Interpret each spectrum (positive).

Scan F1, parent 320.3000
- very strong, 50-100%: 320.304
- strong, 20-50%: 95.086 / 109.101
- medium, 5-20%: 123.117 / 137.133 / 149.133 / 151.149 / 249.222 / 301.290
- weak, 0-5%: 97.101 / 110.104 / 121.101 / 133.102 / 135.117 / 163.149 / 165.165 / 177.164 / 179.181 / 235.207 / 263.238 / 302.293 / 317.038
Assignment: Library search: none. No confident formula. Low-mass fragments fit 109.101 C8H13+, 97.101 C7H13+, 95.086 C7H11+. Observed at 11.9 min.

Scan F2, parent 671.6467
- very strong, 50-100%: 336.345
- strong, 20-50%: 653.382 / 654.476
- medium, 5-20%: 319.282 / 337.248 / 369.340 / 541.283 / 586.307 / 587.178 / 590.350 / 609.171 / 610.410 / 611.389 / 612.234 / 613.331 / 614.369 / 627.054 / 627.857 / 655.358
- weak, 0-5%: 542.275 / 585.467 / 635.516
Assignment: Best ion formula, uncertain: C44H83N2O2+. Another ion of the same compound would help confirm this. Some main peaks are unassigned, so the spectrum may be mixed. Observed at 11.9 min.

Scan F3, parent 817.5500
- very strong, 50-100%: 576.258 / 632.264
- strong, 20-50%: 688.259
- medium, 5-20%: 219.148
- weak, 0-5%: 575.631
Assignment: Best ion formula, uncertain: C48H73N4O7+. A better scan would help confirm this. Some main peaks are unassigned, so the spectrum may be mixed. Observed at 12.0 min.

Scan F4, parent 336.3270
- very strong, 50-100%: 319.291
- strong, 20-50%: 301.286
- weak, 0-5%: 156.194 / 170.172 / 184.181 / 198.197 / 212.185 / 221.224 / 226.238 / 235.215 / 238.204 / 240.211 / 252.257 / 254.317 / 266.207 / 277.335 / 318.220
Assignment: Composition C22H42NO+; not identified further. A better scan would help confirm this. Some main peaks are unassigned, so the spectrum may be mixed. Observed at 13.0 min.

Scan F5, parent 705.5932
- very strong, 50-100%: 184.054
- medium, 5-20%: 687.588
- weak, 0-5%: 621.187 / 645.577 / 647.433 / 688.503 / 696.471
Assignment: Best ion formula, uncertain: C39H82N2O6P+. Another ion of the same compound would help confirm this. Observed at 19.0 min.

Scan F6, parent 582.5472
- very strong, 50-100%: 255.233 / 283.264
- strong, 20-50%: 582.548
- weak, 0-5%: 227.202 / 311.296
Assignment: Best ion formula, uncertain: C36H72NO4+. Likely class: Fatty Acyls. Observed at 19.7 min.
Peaks: 255.233 C16H31O2+; 283.264 C18H35O2+; 582.548 C36H72NO4+ (precursor)

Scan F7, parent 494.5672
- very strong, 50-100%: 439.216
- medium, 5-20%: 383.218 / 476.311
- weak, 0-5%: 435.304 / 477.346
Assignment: Best ion formula, uncertain: C34H72N+. Observed at 21.5 min.

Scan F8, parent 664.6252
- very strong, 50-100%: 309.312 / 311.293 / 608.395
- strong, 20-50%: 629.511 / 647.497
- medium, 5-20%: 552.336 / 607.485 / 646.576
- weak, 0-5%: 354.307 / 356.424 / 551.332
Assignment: Composition C42H82NO4+; not identified further. A better scan would help confirm this. Observed at 23.9 min.

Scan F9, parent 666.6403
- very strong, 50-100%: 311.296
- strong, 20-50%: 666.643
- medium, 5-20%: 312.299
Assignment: Best ion formula, uncertain: C42H84NO4+. Observed at 25.2 min.
Candidates for C42H84NO4 [M]+, with the chance of each: 0.30 dimethylbis[2-(octadecanoyloxy)ethyl]azanium, CCCCCCCCCCCCCCCCCC(=O)OCC[N+](C)(C)CCOC(=O)CCCCCCCCCCCCCCCCC; 0.70 other
Peaks: 311.296 C20H39O2+; 666.643 C42H84NO4+ (precursor)

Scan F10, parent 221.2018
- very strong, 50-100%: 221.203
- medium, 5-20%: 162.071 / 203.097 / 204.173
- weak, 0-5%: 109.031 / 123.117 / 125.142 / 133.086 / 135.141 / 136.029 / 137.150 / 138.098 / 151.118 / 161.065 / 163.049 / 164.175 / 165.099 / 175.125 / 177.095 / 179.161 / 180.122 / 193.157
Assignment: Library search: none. No confident formula. Low-mass fragments fit 123.117 C9H15+. Observed at 25.9 min.

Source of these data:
MS platform: LTQ Velos ETD
Run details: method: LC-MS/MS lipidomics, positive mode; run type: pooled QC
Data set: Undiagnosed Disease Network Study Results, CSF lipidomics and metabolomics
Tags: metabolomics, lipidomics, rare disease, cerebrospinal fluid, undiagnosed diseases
